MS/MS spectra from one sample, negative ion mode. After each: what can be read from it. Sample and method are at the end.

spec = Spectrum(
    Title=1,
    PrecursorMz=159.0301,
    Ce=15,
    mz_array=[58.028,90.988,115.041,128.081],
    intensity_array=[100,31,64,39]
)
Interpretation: Ion formula probably C6H7O5-. Some main peaks are unassigned, so the spectrum may be mixed. Elutes at 0.9 min.

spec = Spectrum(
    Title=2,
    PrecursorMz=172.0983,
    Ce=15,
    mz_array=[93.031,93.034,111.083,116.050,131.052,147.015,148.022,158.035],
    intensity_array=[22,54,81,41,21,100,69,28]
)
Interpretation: Ion formula probably C8H14NO3-. This scan alone may not settle the call. Elutes at 2.6 min.

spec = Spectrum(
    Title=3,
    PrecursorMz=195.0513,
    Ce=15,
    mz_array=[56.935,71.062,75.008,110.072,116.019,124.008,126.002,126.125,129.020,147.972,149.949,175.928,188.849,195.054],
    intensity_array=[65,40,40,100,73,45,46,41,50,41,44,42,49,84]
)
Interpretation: Ion formula probably C6H11O7-. This scan alone may not settle the call. Some main peaks are unassigned, so the spectrum may be mixed. Elutes at 0.7 min.

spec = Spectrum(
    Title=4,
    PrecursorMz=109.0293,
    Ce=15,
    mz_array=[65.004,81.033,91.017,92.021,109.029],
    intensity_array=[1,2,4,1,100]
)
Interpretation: Ion formula C6H5O2-; adduct and structure open. This scan alone may not settle the call. Elutes at 2.0 min.

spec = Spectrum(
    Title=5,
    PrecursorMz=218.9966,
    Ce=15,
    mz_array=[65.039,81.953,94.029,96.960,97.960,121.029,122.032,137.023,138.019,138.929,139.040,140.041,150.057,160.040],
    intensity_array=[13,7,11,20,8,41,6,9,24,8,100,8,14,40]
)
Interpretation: Ion C7H7O6S-, likely [M-H]- of C7H8O6S; structure open. This scan alone may not settle the call. Elutes at 1.6 min.
Assigned peaks: 65.039 = C5H5- loss of C2H2O6S | 96.960 = HO4S- loss of C7H6O2 | 121.029 = C7H5O2- loss of H2O4S | 137.023 = C7H5O3- loss of H2O3S | 139.040 = C7H7O3- loss of SO3

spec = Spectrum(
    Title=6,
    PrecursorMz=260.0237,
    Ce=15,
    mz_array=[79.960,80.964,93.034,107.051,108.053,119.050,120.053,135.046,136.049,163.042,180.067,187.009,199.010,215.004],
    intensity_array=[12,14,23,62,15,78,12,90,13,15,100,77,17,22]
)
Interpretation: Ion C9H10NO6S-, likely [M-H]- of C9H11NO6S; structure open. Elutes at 0.9 min.
Structure candidates for C9H11NO6S [M-H]-, most likely first: tyrosine O-sulfate, NC(Cc1ccc(OS(=O)(=O)O)cc1)C(=O)O, p=0.38 | N-sulfotyrosine, O=C(O)C(Cc1ccc(O)cc1)NS(=O)(=O)O, p=0.08 | 2-amino-3-(4-hydroxy-3-sulfophenyl)propanoic acid, NC(Cc1ccc(O)c(S(=O)(=O)O)c1)C(=O)O, p=0.06 | other, p=0.48
Assigned peaks: 80.964 = HO3S- loss of C9H9NO3 | 93.034 = C6H5O- loss of C3H5NO5S | 107.051 = C7H7O- loss of C2H3NO5S | 119.050 = C8H7O- loss of CH3NO5S | 135.046 = C8H7O2- loss of CH3NO4S | 163.042 = C9H7O3- loss of H3NO3S | 180.067 = C9H10NO3- loss of SO3 | 215.004 = C8H7O5S- loss of CH3NO

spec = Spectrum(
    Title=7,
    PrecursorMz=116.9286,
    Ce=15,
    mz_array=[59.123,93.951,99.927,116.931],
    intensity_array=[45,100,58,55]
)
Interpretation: Likely inorganic or metal-containing ion. This scan alone may not settle the call. Elutes at 0.4 min.

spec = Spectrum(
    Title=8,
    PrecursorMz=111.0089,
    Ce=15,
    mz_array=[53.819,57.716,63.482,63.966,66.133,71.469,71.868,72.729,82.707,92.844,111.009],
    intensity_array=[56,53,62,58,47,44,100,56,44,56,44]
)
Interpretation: Ion formula probably C5H3O3-. May be an in-source fragment. Some main peaks are unassigned, so the spectrum may be mixed. Elutes at 0.8 min.

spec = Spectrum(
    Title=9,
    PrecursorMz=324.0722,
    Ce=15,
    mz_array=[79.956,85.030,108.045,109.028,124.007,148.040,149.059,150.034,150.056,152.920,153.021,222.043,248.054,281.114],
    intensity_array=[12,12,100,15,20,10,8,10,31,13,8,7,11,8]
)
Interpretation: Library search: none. No confident formula. Elutes at 2.1 min.

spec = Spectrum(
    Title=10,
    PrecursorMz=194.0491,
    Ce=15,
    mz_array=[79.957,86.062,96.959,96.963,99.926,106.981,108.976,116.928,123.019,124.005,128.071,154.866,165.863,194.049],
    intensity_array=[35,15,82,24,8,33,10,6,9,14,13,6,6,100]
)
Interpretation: Ion formula probably C6H12NO4S-. Elutes at 1.5 min.
Structure candidates for C6H13NO4S [M-H]-, most likely first: MES, O=S(=O)(O)CCN1CCOCC1, p=0.11 | O=S(=O)(O)OCCCCN1CC1 (in silico), p=0.05 | other, p=0.84
Assigned peaks: 86.062 = C4H8NO- loss of C2H4O3S | 96.959 = HO4S- loss of C6H11N | 106.981 = C2H3O3S- loss of C4H9NO | 128.071 = C6H10NO2- loss of H2O2S | 194.049 = C6H12NO4S- (precursor)

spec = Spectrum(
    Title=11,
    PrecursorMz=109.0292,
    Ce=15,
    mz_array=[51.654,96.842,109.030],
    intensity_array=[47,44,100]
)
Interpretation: Ion formula C6H5O2-; adduct and structure open. This scan alone may not settle the call. Elutes at 2.2 min.

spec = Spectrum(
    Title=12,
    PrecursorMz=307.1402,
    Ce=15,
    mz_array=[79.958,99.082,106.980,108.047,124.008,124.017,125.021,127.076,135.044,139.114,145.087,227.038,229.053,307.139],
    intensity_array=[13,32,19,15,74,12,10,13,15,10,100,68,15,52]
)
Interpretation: Ion formula probably C13H23O8-. Elutes at 2.6 min.

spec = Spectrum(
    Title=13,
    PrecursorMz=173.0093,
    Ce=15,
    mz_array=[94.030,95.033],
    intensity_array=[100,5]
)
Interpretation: Ion formula C6H5O6-; adduct and structure open. This scan alone may not settle the call. Some main peaks are unassigned, so the spectrum may be mixed. Elutes at 1.0 min.

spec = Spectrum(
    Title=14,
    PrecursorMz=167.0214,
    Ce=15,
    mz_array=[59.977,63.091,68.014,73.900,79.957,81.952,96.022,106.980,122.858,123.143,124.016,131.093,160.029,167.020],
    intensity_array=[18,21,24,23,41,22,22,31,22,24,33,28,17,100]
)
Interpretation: Ion formula C5H3N4O3-; adduct and structure open. This scan alone may not settle the call. Some main peaks are unassigned, so the spectrum may be mixed. Elutes at 0.9 min.

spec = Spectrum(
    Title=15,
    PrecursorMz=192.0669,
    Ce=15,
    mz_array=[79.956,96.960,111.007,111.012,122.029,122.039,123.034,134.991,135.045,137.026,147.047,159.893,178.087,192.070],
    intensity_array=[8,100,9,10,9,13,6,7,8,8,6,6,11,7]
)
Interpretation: Ion formula probably C10H10NO3-. This scan alone may not settle the call. Some main peaks are unassigned, so the spectrum may be mixed. Elutes at 2.6 min.

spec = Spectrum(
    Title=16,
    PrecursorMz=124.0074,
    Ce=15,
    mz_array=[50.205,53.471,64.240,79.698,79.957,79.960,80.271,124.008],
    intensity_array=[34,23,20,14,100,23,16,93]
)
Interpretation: Ion formula C2H6NO3S-; adduct and structure open. This scan alone may not settle the call. Elutes at 0.7 min.

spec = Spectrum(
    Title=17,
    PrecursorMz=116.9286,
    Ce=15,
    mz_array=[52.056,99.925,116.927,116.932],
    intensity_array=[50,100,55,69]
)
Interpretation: Likely inorganic or metal-containing ion. This scan alone may not settle the call. Elutes at 0.1 min.

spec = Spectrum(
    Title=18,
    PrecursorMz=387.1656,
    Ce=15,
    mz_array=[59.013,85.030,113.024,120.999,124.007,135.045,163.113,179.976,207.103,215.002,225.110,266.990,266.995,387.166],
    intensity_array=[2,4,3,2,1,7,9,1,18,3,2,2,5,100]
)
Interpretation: Ion C18H27O9-, likely [M-H]- of C18H28O9; structure open. Elutes at 2.2 min.
Assigned peaks: 59.013 = C2H3O2- | 85.030 = C4H5O2- | 113.024 = C5H5O3- | 135.045 = C8H7O2- | 163.113 = C11H15O- | 207.103 = C12H15O3- loss of C6H12O6 | 387.166 = C18H27O9- (precursor)

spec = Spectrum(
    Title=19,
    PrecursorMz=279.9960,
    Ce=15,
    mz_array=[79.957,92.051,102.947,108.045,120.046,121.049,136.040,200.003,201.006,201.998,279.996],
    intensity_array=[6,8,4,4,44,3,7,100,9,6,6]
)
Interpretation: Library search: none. Candidate ion formulas, none certain: C8H10NO6S2- (89% of fragment height). The first would be C8H11NO6S2 as [M-H]-. Assuming C8H10NO6S2-: assigned ions: 200.003 C7H6NO4S-, 136.040 C7H6NO2-, 120.046 C7H6NO-, 108.045 C6H6NO-, 92.051 C6H6N-. Elutes at 1.2 min.

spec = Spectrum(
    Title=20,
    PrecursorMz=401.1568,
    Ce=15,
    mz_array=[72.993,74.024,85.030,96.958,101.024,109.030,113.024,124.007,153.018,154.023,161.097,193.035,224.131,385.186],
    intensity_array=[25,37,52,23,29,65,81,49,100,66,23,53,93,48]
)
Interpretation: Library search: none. Candidate ion formulas, none certain: C17H25N2O9- (82% of fragment height); C18H29N2O4S2- (91% of fragment height). Elutes at 2.4 min.

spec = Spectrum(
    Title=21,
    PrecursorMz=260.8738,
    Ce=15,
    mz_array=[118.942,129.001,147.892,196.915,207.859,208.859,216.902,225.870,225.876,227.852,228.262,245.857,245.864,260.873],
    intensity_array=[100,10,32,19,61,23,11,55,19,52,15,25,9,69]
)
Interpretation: Likely inorganic or metal-containing ion. Elutes at 0.2 min.

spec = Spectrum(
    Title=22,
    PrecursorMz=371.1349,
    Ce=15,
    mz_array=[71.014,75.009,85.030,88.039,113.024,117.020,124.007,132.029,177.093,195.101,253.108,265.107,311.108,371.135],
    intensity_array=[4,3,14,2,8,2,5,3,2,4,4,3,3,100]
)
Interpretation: Ion C17H23O9-, likely [M-H]- of C17H24O9; structure open. Elutes at 2.4 min.
Assigned peaks: 71.014 = C3H3O2- | 75.009 = C2H3O3- | 85.030 = C4H5O2- | 113.024 = C5H5O3- | 117.020 = C4H5O4- | 177.093 = C11H13O2- loss of C6H10O7 | 253.108 = C13H17O5- loss of C4H6O4 | 265.107 = C14H17O5- loss of C3H6O4 | 371.135 = C17H23O9- (precursor)

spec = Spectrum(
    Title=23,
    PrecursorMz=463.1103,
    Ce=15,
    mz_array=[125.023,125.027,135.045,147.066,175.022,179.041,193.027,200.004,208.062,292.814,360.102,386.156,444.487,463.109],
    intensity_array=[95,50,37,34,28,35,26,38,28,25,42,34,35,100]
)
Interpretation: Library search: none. Candidate ion formulas, none certain: C19H19N4O10- (81% of fragment height). Elutes at 1.2 min.

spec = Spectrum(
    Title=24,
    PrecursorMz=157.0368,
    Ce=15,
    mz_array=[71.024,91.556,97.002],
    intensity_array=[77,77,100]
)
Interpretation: Ion formula probably C4H5N4O3-. This scan alone may not settle the call. Some main peaks are unassigned, so the spectrum may be mixed. Elutes at 0.7 min.

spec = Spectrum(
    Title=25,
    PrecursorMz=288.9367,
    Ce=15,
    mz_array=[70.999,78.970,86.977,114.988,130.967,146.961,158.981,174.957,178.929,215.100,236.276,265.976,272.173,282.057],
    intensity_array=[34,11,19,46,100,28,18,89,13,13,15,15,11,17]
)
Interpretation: Likely inorganic or metal-containing ion. This scan alone may not settle the call. Elutes at 0.6 min.

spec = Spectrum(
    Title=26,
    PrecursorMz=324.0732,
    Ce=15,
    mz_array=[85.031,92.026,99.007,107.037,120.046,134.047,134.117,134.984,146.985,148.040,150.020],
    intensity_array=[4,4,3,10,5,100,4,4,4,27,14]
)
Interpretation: Ion formula probably C14H14NO8-. This scan alone may not settle the call. Elutes at 1.2 min.
Assigned peaks: 120.046 = C7H6NO- | 134.047 = C4H8NO4- loss of C10H6O4 | 148.040 = C8H6NO2- loss of C6H8O6 | 150.020 = C7H4NO3- loss of C7H10O5

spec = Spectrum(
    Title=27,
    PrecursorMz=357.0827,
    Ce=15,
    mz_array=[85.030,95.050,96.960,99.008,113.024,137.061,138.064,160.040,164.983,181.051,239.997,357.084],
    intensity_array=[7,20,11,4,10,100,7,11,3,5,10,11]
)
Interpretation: Ion C15H17O10-, likely [M-H]- of C15H18O10; structure open. Elutes at 1.8 min.
Assigned peaks: 85.030 = C4H5O2- | 95.050 = C6H7O- | 99.008 = C4H3O3- | 113.024 = C5H5O3- | 137.061 = C8H9O2- | 181.051 = C9H9O4- loss of C6H8O6 | 357.084 = C15H17O10- (precursor)

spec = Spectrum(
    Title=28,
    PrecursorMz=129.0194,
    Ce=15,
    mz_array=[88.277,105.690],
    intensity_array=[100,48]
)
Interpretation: Ion formula probably C5H5O4-. This ion alone may not settle the call. Some main peaks are unassigned, so the spectrum may be mixed. Elutes at 1.0 min.

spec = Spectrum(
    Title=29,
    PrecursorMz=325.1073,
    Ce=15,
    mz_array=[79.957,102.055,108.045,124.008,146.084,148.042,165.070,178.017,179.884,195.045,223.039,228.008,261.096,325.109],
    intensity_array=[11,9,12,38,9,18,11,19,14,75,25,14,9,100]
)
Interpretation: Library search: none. Candidate ion formulas, none certain: C11H21N2O7S- (81% of fragment height). Elutes at 1.6 min.

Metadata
Mass spectrometer: Waters SYNAPT G2-S
